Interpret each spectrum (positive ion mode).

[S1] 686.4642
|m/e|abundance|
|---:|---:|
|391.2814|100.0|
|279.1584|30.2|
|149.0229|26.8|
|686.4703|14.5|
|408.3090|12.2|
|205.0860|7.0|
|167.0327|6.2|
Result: Tentative formulas, best first: C40H64NO8+, score 0.38. Retention time: 3.0 min.

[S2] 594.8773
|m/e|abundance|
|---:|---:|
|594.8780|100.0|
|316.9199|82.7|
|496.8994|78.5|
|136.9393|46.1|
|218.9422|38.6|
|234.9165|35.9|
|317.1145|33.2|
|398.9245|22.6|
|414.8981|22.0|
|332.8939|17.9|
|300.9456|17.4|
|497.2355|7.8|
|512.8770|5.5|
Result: Reads as inorganic or metal-containing ion. Retention time: 0.4 min.

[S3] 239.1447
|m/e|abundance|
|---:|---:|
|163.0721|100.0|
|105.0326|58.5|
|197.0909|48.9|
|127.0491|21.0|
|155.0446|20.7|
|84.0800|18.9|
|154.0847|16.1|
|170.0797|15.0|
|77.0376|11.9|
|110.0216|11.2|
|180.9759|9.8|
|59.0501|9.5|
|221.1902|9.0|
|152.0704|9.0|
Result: Small ions: 59.0501 C3H7O+. Retention time: 0.3 min.

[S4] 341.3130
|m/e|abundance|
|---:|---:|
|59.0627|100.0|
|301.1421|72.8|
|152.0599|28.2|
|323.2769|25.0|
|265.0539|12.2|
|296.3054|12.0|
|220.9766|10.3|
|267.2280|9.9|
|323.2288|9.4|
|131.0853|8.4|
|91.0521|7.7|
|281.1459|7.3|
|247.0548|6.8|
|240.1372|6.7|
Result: Small ions: 131.0853 C10H11+. Retention time: 3.0 min.

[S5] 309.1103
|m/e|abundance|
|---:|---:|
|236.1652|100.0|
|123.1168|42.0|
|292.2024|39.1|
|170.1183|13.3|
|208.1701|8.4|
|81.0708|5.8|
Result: Small ions: 170.1183 C9H16NO2+, 123.1168 C9H15+, 81.0708 C6H9+. Retention time: 0.5 min.

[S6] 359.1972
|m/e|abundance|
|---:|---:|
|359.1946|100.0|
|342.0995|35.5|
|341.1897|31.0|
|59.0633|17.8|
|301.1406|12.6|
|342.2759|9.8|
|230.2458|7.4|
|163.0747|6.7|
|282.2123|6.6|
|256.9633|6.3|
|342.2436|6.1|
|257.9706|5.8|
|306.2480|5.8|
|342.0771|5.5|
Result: Tentative composition C20H27N2O4+. Retention time: 0.8 min.

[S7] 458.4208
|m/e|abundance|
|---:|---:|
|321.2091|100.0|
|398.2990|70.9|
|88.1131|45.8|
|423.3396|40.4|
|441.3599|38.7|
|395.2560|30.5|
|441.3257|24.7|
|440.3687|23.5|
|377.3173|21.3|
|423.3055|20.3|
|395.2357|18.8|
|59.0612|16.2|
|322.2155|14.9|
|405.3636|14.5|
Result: Small ions: 88.1131 C5H14N+, 59.0612 C2H7N2+. Retention time: 2.9 min.

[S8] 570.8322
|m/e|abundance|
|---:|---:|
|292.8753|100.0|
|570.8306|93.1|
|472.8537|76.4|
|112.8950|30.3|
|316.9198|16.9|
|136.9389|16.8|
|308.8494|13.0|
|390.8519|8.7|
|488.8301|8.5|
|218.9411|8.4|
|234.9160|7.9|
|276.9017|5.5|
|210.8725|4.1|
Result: Reads as inorganic or metal-containing ion. Retention time: 0.4 min.

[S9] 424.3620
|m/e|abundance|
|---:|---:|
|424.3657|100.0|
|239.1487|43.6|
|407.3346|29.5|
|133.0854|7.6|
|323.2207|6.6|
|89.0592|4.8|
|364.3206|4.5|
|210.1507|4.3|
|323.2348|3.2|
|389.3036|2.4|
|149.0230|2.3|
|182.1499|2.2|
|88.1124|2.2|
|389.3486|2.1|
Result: Tentatively Laureth-5, CCCCCCCCCCCCOCCOCCOCCOCCOCCO or a related isomer (C22H46O6, [M+NH4]+). Retention time: 3.6 min.
Chance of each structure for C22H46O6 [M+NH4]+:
- Laureth-5, CCCCCCCCCCCCOCCOCCOCCOCCOCCO (69%)
- CCCCCCCCC(C)CCOCCOCCOCCOCCOCCO (3%)
- CCCCCCCCCCC(C)OCCOCCOCCOCCOCCO (3%)
- something else (25%)
Assigned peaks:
- 239.1487 = C10H23O6+
- 407.3346 = C22H47O6+
- 424.3657 = C22H50NO6+ precursor

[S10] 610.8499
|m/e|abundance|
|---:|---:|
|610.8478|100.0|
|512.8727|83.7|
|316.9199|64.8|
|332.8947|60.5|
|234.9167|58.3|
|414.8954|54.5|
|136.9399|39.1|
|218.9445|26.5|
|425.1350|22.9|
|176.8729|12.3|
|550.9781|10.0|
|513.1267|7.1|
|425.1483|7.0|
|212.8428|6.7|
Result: Reads as inorganic or metal-containing ion. Retention time: 0.4 min.

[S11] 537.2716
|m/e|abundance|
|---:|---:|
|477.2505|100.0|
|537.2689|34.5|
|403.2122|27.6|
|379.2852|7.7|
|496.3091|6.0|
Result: Tentative formulas, best first: C32H38N2NaO4+, score 0.50. Mass differences fit C2H4O2 to 477.2505. Retention time: 2.8 min.

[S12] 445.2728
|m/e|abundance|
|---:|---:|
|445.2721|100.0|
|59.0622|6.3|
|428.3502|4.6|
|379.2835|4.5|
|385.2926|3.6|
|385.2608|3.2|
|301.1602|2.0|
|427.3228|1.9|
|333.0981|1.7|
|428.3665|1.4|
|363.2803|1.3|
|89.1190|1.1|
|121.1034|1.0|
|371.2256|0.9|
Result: Tentative composition C25H42KO4+. Another ion of the same compound would help confirm this. Retention time: 2.8 min.

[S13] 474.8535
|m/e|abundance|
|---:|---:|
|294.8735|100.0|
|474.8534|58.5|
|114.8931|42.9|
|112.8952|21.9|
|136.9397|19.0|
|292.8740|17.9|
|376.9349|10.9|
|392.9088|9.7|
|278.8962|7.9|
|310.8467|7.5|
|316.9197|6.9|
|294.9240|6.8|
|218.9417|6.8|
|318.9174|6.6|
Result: Reads as inorganic or metal-containing ion. Retention time: 0.4 min.

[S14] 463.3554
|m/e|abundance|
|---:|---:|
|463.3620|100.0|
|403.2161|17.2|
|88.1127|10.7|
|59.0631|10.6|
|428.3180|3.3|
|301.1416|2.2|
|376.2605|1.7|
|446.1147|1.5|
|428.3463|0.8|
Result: Mass differences fit H2O + NH3 to 428.3180. Small ions: 88.1127 C5H14N+. Retention time: 2.3 min.

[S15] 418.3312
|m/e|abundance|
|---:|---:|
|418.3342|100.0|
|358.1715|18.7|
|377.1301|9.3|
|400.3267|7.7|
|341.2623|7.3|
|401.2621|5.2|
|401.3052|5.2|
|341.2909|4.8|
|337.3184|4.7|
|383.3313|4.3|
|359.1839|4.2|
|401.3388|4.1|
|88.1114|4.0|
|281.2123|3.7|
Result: Tentative composition C26H44NO3+. Retention time: 1.7 min.

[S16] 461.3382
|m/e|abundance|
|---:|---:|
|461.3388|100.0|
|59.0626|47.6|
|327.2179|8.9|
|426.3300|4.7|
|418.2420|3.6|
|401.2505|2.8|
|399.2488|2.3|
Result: Tentative composition C27H45N2O4+. Another ion of the same compound would help confirm this. Retention time: 2.1 min.

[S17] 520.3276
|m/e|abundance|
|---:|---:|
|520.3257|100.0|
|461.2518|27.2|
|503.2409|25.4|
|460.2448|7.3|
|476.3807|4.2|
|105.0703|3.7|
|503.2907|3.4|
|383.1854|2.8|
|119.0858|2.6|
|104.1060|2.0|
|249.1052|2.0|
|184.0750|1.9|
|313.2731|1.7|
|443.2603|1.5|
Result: Mass differences fit C3H9N to 461.2518. Small ions: 119.0858 C9H11+, 105.0703 C8H9+, 104.1060 C5H14NO+. Retention time: 1.6 min.

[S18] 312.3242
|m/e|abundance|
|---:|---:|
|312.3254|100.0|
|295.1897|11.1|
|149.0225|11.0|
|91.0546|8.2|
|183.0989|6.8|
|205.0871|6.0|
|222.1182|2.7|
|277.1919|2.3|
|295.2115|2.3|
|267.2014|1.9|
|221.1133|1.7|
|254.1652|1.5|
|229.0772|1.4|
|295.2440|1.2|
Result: Small ions: 91.0546 C7H7+. Possible markers: 91.0546 (benzyl or tropylium). Retention time: 3.4 min.

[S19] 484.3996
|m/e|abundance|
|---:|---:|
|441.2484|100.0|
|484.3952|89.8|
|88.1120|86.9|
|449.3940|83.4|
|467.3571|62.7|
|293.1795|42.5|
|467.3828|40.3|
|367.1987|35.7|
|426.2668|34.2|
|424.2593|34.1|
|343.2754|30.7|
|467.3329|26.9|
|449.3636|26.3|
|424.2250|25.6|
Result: Mass differences fit H2O + NH3 to 449.3636. Small ions: 88.1120 C5H14N+. Retention time: 1.6 min.

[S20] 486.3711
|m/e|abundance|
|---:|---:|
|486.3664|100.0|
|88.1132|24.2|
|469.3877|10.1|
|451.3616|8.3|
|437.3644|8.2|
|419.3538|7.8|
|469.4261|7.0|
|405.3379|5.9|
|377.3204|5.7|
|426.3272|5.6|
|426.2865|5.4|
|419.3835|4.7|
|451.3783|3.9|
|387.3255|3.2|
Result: No confident match or formula. Retention time: 3.7 min.

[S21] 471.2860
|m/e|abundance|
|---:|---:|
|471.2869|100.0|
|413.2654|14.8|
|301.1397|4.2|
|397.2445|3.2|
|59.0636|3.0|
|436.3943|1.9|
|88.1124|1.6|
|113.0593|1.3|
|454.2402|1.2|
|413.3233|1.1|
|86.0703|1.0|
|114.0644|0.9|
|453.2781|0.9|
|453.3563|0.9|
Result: Small ions: 88.1124 C5H14N+, 86.0703 C3H8N3+. Retention time: 3.0 min.

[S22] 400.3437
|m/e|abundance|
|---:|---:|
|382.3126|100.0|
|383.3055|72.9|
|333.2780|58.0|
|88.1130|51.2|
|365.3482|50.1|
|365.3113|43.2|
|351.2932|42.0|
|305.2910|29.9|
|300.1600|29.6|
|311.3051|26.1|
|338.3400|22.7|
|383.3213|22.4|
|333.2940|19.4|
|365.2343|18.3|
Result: Tentative composition C23H46NO4+. Retention time: 2.7 min.

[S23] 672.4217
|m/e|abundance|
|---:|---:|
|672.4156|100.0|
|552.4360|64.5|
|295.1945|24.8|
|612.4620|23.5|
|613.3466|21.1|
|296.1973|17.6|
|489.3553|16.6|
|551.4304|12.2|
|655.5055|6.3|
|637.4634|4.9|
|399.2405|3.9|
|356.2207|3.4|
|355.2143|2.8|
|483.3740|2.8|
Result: Tentatively the lipid PC 25:1;O (C33H64NO9P, [M+Na]+). Retention time: 2.3 min.
Assigned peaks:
- 295.1945 = C20H25NO+•
- 613.3466 = C30H55NaO9P+
- 672.4156 = C33H64NNaO9P+ precursor

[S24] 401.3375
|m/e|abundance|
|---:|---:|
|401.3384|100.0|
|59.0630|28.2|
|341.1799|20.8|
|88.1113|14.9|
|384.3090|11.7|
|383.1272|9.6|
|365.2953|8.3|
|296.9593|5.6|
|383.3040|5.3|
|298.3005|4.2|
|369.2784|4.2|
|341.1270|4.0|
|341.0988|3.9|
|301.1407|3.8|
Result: Mass differences fit NH3 to 384.3090. Small ions: 88.1113 C5H14N+. Retention time: 1.5 min.

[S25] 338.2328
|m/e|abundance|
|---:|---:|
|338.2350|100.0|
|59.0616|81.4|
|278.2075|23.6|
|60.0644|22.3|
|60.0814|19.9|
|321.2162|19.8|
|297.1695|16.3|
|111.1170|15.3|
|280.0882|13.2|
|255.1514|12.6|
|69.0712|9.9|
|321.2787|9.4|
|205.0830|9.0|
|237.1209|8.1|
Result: Small ions: 111.1170 C8H15+, 60.0814 C3H10N+. Retention time: 1.6 min.

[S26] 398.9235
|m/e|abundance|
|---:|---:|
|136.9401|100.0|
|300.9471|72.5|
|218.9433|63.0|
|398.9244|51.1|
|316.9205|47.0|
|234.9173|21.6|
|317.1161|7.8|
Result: Reads as inorganic or metal-containing ion. Retention time: 0.4 min.

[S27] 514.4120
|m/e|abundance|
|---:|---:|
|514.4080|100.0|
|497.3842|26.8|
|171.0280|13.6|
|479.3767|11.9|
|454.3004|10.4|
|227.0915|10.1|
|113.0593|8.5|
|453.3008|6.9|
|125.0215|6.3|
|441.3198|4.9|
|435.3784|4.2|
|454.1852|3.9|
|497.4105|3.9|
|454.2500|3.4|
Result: C29H56NO6+; most likely C29H52O6 as [M+NH4]+. No structure assigned. Retention time: 2.2 min.
Assigned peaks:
- 113.0593 = C6H9O2+
- 171.0280 = C7H7O5+
- 227.0915 = C11H15O5+
- 441.3198 = C25H45O6+
- 497.3842 = C29H53O6+
- 514.4080 = C29H56NO6+ precursor

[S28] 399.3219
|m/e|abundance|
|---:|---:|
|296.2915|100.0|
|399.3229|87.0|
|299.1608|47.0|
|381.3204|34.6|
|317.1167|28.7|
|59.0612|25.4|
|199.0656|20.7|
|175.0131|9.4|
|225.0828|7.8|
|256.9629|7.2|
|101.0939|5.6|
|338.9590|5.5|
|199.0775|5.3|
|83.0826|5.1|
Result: Tentative composition C22H43N2O4+. The call may need more than this one scan. Retention time: 1.5 min.

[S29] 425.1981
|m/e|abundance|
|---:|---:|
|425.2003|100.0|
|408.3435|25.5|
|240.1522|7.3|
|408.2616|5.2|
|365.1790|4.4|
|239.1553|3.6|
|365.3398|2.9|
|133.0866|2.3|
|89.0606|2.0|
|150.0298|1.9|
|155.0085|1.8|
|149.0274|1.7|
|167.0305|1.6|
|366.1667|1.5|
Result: Small ions: 133.0866 C6H13O3+, 89.0606 C4H9O2+. Retention time: 1.8 min.

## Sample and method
Organism: Mus musculus
Sample: material: macrophages; genotype: wild type; treatment: adipocyte conditioned medium, palmitate + oleate; method: QTOF positive mode
Title: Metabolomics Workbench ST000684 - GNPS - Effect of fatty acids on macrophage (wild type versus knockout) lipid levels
